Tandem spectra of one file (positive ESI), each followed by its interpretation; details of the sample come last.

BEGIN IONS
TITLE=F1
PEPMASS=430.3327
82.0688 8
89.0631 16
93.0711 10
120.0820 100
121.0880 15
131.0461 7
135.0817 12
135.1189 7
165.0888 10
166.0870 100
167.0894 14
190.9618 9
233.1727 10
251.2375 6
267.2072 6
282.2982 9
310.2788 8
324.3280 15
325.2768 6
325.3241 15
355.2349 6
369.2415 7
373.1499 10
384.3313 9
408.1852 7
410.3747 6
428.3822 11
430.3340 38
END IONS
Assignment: Best ion formula, uncertain: C27H44NO3+. It comes off at 393 s.

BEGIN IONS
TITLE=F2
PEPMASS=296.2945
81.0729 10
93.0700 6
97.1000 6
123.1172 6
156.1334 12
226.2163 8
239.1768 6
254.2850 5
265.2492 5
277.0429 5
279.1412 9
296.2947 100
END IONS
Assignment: Best ion formula, uncertain: C19H38NO+. This scan alone may not settle the call. It comes off at 445 s.

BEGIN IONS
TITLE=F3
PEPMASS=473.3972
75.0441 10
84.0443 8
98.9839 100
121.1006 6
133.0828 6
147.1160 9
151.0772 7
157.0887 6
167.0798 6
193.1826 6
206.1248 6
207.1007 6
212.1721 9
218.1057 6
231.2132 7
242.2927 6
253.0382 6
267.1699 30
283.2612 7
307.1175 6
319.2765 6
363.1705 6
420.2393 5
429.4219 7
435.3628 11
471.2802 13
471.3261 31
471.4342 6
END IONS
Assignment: By mass alone: 84.0443 C4H6NO+, 75.0441 C3H7O2+. No formula scored well. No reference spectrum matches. It comes off at 558 s.

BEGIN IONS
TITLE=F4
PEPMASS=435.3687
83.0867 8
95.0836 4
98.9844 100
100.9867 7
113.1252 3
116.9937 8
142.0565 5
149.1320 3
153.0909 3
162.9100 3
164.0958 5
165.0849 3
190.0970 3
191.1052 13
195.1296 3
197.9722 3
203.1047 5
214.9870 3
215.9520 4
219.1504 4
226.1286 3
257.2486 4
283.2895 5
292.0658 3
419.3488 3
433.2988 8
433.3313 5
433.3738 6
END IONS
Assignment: Best ion formula, uncertain: C24H51O6+. Another ion of the same compound would help confirm this. Much of the strong signal is not assigned to this ion. It comes off at 505 s.

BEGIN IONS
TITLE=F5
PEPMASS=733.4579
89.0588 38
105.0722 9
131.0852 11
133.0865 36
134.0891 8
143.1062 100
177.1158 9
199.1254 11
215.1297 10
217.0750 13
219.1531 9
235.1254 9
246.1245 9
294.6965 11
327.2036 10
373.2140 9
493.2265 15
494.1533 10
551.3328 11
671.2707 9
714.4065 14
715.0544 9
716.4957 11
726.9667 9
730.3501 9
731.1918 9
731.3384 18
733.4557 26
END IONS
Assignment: By mass alone: 143.1062 C8H15O2+, 131.0852 C10H11+. No formula scored well. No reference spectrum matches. It comes off at 267 s.

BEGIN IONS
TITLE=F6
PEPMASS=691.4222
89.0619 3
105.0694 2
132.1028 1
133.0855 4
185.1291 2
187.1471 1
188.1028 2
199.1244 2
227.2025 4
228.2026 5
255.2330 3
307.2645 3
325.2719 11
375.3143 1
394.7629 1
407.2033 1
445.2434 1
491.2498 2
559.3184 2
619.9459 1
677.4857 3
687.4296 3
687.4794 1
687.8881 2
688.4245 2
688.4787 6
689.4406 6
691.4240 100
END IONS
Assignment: Best ion formula, uncertain: C33H64NaO13+. Another ion of the same compound would help confirm this. It comes off at 400 s.

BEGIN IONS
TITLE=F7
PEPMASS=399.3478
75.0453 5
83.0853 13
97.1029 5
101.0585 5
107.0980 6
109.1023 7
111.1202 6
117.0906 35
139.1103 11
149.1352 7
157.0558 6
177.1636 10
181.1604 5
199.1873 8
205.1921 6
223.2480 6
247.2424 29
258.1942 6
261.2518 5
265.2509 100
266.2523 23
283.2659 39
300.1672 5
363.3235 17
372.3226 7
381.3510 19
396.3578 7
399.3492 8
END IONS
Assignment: Ion formula C24H47O4+; adduct and structure open. This scan alone may not settle the call. It comes off at 494 s.

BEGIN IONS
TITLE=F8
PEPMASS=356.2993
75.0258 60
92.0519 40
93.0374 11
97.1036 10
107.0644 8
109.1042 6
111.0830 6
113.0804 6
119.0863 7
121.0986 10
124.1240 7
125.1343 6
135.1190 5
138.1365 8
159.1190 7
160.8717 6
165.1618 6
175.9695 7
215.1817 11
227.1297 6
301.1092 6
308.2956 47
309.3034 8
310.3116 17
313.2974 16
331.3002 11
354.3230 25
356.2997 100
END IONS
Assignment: Ion C21H42NOS+, likely [M+H]+ of C21H41NOS; structure open. Estimated probability 0.74. It comes off at 467 s.
Peak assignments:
- m/z 75.0258 C3H7S+
- m/z 92.0519 C3H10NS+
- m/z 93.0374 C3H9OS+
- m/z 119.0863 C9H11+
- m/z 308.2956 C20H38NO+
- m/z 356.2997 precursor
Chance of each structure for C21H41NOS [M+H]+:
- N-(2-methylsulfanylethyl)octadec-9-enamide, CCCCCCCCC=CCCCCCCCC(=O)NCCSC 40%
- none of these 60%

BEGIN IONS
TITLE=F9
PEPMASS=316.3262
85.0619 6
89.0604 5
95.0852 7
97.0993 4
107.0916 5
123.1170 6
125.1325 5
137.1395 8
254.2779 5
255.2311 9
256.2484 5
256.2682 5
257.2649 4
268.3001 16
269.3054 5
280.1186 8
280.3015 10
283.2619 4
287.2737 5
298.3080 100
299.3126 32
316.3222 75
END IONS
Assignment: By mass alone: 95.0852 C7H11+. No formula scored well. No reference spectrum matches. It comes off at 422 s.

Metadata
Organism: Homo sapiens
Instrument: maXis impact HD
Sample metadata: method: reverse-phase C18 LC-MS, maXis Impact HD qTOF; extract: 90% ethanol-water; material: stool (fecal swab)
Title: American Gut Phase 1 - Metabolomics
